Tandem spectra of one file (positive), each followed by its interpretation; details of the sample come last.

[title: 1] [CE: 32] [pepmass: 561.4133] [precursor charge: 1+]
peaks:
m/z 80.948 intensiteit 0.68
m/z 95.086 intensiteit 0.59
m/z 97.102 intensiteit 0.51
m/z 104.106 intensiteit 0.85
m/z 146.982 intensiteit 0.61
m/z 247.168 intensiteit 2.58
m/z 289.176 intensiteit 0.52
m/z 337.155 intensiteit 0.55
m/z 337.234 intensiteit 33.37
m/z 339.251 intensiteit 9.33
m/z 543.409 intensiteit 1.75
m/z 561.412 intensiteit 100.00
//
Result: Ion formula probably C32H58NaO6+. A better scan would help confirm this. Retention time: 982 s.
Assigned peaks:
561.412 = C32H58NaO6+ (precursor)
339.251 = C18H36NaO4+
337.234 = C18H34NaO4+

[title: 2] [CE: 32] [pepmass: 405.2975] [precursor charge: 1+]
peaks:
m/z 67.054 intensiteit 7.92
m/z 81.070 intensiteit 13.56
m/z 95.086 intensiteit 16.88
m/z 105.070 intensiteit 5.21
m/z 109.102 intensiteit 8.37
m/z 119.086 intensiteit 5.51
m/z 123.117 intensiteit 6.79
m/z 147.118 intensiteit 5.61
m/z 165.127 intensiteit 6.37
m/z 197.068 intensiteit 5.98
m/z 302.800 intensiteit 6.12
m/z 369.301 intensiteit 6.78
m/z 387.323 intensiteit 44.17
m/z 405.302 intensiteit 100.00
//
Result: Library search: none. No confident formula. By mass alone: 165.127 C11H17O+, 123.117 C9H15+, 119.086 C9H11+, 109.102 C8H13+, 105.070 C8H9+, 95.086 C7H11+, 81.070 C6H9+, 67.054 C5H7+. Retention time: 984 s.

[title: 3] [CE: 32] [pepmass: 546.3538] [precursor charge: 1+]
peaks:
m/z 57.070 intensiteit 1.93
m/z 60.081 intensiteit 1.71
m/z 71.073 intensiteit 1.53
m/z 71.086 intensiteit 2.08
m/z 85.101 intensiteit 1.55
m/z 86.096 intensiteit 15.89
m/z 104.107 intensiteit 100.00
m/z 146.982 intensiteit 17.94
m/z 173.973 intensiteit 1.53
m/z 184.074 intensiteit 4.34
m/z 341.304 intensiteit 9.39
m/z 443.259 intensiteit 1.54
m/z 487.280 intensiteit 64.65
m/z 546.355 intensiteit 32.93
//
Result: C26H54NNaO7P+; most likely C26H54NO7P as [M+Na]+. No structure assigned. Retention time: 983 s.
Assigned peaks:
546.355 = C26H54NNaO7P+ (precursor)
487.280 = C23H45NaO7P+ loss of C3H9N
146.982 = C2H5NaO4P+
104.107 = C5H14NO+
86.096 = C5H12N+

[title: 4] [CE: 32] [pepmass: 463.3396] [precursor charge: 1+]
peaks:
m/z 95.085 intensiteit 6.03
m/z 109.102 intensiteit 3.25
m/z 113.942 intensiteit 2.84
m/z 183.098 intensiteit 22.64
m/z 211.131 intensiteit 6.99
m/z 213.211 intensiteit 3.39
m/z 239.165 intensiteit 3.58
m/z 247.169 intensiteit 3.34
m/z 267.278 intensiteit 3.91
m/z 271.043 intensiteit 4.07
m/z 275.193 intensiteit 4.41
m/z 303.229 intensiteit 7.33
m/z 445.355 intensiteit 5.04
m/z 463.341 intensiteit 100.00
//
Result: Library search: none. No confident formula. By mass alone: 95.085 C7H11+. Retention time: 983 s.

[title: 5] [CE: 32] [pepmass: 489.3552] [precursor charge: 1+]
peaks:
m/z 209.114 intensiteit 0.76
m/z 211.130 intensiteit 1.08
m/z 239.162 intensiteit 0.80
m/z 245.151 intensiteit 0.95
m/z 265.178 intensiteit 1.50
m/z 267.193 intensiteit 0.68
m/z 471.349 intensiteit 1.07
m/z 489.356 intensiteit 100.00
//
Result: C28H50NaO5+; most likely C28H50O5 as [M+Na]+. No structure assigned. Retention time: 983 s.
Assigned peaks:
489.356 = C28H50NaO5+ (precursor)
267.193 = C14H28NaO3+
265.178 = C14H26NaO3+
245.151 = C14H22NaO2+
239.162 = C12H24NaO3+
211.130 = C10H20NaO3+
209.114 = C10H18NaO3+

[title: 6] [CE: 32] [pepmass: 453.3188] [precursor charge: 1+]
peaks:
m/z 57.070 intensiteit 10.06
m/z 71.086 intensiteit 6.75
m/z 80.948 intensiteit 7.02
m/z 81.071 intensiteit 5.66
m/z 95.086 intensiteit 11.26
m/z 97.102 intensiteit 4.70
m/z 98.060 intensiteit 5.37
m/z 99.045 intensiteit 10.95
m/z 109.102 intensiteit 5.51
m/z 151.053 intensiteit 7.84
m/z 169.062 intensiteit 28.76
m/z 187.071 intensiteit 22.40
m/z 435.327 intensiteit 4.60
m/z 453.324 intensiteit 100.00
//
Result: Ion formula probably C22H47NO6P+. What was isolated is the M+1 isotope of that ion. Retention time: 983 s.

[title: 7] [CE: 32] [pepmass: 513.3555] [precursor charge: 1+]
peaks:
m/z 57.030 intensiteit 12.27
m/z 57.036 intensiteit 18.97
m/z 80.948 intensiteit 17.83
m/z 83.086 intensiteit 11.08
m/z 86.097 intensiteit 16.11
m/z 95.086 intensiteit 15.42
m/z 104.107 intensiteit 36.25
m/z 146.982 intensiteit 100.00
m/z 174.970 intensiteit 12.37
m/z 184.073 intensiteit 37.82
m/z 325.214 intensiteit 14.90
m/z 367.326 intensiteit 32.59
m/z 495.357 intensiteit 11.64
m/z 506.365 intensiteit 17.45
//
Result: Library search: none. No confident formula. By mass alone: 104.107 C5H14NO+, 86.097 C5H12N+, 83.086 C6H11+. Retention time: 983 s.

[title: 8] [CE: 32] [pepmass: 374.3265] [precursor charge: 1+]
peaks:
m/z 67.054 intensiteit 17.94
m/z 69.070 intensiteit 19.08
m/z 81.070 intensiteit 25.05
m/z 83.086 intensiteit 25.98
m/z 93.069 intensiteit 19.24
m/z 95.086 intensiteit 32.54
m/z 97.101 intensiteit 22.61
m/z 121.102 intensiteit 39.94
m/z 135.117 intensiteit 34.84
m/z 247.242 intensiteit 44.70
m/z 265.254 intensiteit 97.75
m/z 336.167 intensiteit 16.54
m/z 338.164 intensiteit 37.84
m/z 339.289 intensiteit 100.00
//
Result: Tentatively the lipid MG 18:1 (C21H40O4, [M+NH4]+). Retention time: 984 s.
Assigned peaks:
339.289 = C21H39O3+ loss of H2O + NH3
265.254 = C18H33O+ loss of C3H11NO3
247.242 = C18H31+ loss of C3H13NO4
135.117 = C10H15+
121.102 = C9H13+
97.101 = C7H13+
95.086 = C7H11+
93.069 = C7H9+
83.086 = C6H11+
81.070 = C6H9+
69.070 = C5H9+
67.054 = C5H7+

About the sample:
Species: Homo sapiens
MS platform: Thermo Q Exactive HF-X Orbitrap
Material: NIST SRM 1950 blood plasma
Run type: standard
This injection: chromatography: Reversed phase; Acquity UPLC HSS T3 C18 (100 x 2.1mm, 1.8um)
Project: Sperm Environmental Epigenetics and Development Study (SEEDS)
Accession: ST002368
